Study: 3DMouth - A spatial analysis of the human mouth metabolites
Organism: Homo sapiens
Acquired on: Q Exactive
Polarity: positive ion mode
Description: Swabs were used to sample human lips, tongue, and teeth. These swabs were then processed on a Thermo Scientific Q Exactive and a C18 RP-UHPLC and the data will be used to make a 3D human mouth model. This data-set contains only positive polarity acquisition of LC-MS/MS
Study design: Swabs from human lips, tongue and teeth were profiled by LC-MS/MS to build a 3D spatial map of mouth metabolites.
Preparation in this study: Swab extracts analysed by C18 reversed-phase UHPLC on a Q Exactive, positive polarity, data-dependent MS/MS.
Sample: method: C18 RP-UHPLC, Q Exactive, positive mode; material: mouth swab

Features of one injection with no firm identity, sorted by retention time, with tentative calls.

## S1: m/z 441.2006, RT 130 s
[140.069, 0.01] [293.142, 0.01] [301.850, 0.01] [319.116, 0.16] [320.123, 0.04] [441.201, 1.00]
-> Ion C23H26N6NaO2+, likely [M+Na]+ of C23H26N6O2; structure open. Likely class: Benzene and substituted derivatives. This ion alone may not settle the call. (p = 0.89).
Peaks: 441.201: precursor; 319.116: C16H16N4NaO2+; 293.142: C17H17N4O+; 140.069: C5H11NNaO2+

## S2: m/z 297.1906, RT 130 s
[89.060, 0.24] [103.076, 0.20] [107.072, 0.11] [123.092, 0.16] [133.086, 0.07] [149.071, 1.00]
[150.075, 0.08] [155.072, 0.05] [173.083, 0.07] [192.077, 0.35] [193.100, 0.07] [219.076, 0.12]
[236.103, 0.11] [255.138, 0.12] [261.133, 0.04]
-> The ion is C13H29O7+. This scan alone may not settle the call. Much of the strong signal is not assigned to this ion.

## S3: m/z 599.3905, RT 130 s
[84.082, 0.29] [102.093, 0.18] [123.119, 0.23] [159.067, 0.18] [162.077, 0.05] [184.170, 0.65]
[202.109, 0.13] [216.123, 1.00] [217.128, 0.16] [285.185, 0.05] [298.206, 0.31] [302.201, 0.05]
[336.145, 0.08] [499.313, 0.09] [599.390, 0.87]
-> Tentative composition C31H55N2O9+. (p = 0.67).
Peaks: 599.390: precursor; 216.123: C10H18NO4+; 202.109: C9H16NO4+; 184.170: C11H22NO+; 162.077: C6H12NO4+; 123.119: C9H15+; 102.093: C5H12NO+; 84.082: C5H10N+

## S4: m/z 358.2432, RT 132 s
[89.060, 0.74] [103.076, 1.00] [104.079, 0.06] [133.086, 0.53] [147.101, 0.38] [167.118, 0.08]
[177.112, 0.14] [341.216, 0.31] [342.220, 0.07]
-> [M+NH4]+ of C15H32O8, probably COCCOCCOCCOCCOCCOCCOCCO. Likely class: Organooxygen compounds. (p = 0.76).
Possible structures for C15H32O8 [M+NH4]+ (probability): COCCOCCOCCOCCOCCOCCOCCO 76%; other 24%
Peaks: 341.216: C15H33O8+ (NH3 lost); 177.112: C8H17O4+; 147.101: C7H15O3+ from *CCOCCOCCOC; 103.076: C5H11O2+ from *CCOCCOC; 89.060: C4H9O2+

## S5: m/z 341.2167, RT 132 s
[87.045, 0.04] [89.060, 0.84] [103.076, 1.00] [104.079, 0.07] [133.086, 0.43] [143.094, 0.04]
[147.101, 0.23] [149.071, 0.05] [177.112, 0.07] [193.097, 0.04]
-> Tentatively COCCOCCOCCOCCOCCOCCOCCO or a related isomer (C15H32O8, [M+H]+). Likely class: Organooxygen compounds. (p = 0.52).
Possible structures for C15H32O8 [M+H]+ (probability): COCCOCCOCCOCCOCCOCCOCCO 41%; other 59%
Peaks: 177.112: C8H17O4+; 147.101: C7H15O3+; 103.076: C5H11O2+; 89.060: C4H9O2+; 87.045: C4H7O2+

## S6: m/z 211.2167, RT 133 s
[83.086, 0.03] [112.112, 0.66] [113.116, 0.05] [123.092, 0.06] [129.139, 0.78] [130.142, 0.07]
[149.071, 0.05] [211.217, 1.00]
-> Ion C13H27N2+, likely [M+H]+ of C13H26N2; structure open. (p = 0.87).
Peaks: 211.217: precursor; 129.139: C7H17N2+ (C6H10 lost); 112.112: C7H14N+ (C6H13N lost); 83.086: C6H11+

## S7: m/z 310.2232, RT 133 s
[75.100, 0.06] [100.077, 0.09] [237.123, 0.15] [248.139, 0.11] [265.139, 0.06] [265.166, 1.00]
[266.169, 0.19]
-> Losses from the precursor: C2H7N to 265.166. Fragments with one fitting formula: 100.077 C5H10NO+. Formula candidates: C14H32NO6+, score 0.36.

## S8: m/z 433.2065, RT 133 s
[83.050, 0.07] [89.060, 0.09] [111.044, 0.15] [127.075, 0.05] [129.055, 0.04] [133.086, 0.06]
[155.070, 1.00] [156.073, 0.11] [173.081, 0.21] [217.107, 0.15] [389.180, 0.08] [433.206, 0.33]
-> Tentatively 1,4,7,14,17,20-hexaoxacyclohexacosane-8,13,21,26-tetrone, O=C1CCCCC(=O)OCCOCCOC(=O)CCCCC(=O)OCCOCCO1 (C20H32O10, [M+H]+). Likely class: Carboxylic acids and derivatives. (p = 0.67).
Possible structures for C20H32O10 [M+H]+ (probability): 1,4,7,14,17,20-hexaoxacyclohexacosane-8,13,21,26-tetrone, O=C1CCCCC(=O)OCCOCCOC(=O)CCCCC(=O)OCCOCCO1 67%; other 33%
Peaks: 433.206: precursor; 389.180: C18H29O9+ (C2H4O lost); 217.107: C10H17O5+; 173.081: C8H13O4+; 129.055: C6H9O3+; 127.075: C7H11O2+; 111.044: C6H7O2+; 89.060: C4H9O2+; 83.050: C5H7O+

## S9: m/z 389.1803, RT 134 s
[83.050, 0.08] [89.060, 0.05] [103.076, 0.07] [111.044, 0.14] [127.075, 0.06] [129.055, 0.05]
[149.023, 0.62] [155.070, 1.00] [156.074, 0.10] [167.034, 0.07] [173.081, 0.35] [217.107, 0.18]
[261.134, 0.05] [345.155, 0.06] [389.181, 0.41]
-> Tentatively 1,4,7,14,17-pentaoxacyclotricosane-8,13,18,23-tetrone, O=C1CCCCC(=O)OCCOC(=O)CCCCC(=O)OCCOCCO1 (C18H28O9, [M+H]+). (p = 0.65).
Possible structures for C18H28O9 [M+H]+ (probability): 1,4,7,14,17-pentaoxacyclotricosane-8,13,18,23-tetrone, O=C1CCCCC(=O)OCCOC(=O)CCCCC(=O)OCCOCCO1 65%; other 35%
Peaks: 389.181: precursor; 345.155: C16H25O8+ (C2H4O lost); 261.134: C12H21O6+; 217.107: C10H17O5+; 173.081: C8H13O4+; 167.034: C8H7O4+; 149.023: C8H5O3+; 129.055: C6H9O3+; 127.075: C7H11O2+; 111.044: C6H7O2+; 103.076: C5H11O2+; 89.060: C4H9O2+; 83.050: C5H7O+

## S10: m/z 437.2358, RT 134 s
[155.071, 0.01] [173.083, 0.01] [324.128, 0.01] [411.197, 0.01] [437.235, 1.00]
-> [M+Na]+ of C18H38O10, probably Nonaethylene glycol, OCCOCCOCCOCCOCCOCCOCCOCCOCCO. Likely class: Organooxygen compounds. This ion alone may not settle the call. (p = 0.86).
Peaks: 437.235: precursor; 173.083: C8H13O4+

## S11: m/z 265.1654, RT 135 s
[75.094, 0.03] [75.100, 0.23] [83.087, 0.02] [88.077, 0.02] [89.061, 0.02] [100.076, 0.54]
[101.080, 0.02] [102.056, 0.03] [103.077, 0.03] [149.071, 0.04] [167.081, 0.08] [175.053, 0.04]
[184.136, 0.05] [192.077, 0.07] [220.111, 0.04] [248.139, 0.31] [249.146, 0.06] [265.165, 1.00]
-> Ion C13H21N4O2+, likely [M+H]+ of C13H20N4O2; structure open. Likely class: Benzene and substituted derivatives. (p = 0.72).
Peaks: 265.165: precursor; 248.139: C13H18N3O2+ (NH3 lost); 192.077: C9H10N3O2+ (C4H11N lost); 167.081: C8H11N2O2+ (C5H10N2 lost); 149.071: C8H9N2O+; 103.077: C5H11O2+; 102.056: C4H8NO2+; 100.076: C5H10NO+; 88.077: C4H10NO+; 83.087: C6H11+

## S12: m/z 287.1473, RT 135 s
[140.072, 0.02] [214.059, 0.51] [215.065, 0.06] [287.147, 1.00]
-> Tentative composition C13H20N4NaO2+. This ion alone may not settle the call. (p = 0.73).
Peaks: 287.147: precursor; 214.059: C9H9N3NaO2+ (C4H11N lost); 140.072: C7H10NO2+

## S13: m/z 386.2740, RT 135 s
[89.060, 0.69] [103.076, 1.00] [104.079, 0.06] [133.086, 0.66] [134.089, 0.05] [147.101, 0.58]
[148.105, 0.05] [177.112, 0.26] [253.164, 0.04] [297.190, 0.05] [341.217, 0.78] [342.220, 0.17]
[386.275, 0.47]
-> Tentative composition C17H40NO8+. (p = 0.59).
Peaks: 386.275: precursor; 341.217: C15H33O8+ (C2H7N lost); 297.190: C13H29O7+ (C4H11NO lost); 253.164: C11H25O6+; 177.112: C8H17O4+; 147.101: C7H15O3+; 103.076: C5H11O2+; 89.060: C4H9O2+

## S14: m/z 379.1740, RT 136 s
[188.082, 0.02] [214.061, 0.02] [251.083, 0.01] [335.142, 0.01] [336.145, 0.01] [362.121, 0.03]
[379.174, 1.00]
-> The ion is C15H32KO8+. This ion alone may not settle the call.

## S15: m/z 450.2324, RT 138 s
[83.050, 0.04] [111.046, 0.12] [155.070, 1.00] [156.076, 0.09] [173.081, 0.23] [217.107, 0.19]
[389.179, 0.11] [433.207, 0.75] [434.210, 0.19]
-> [M+NH4]+ of C20H32O10, probably 1,4,7,14,17,20-hexaoxacyclohexacosane-8,13,21,26-tetrone, O=C1CCCCC(=O)OCCOCCOC(=O)CCCCC(=O)OCCOCCO1. Likely class: Carboxylic acids and derivatives. (p = 0.74).
Possible structures for C20H32O10 [M+NH4]+ (probability): 1,4,7,14,17,20-hexaoxacyclohexacosane-8,13,21,26-tetrone, O=C1CCCCC(=O)OCCOCCOC(=O)CCCCC(=O)OCCOCCO1 74%; other 26%
Peaks: 433.207: C20H33O10+ (NH3 lost); 389.179: C18H29O9+ (C2H7NO lost); 217.107: C10H17O5+; 173.081: C8H13O4+; 111.046: C6H7O2+; 83.050: C5H7O+

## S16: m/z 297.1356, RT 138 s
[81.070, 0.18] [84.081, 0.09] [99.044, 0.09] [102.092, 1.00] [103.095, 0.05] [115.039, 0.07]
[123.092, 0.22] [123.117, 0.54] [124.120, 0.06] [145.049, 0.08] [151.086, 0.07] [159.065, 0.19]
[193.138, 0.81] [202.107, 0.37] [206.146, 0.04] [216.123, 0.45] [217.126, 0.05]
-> Fragments with one fitting formula: 84.081 C5H10N+, 81.070 C6H9+.
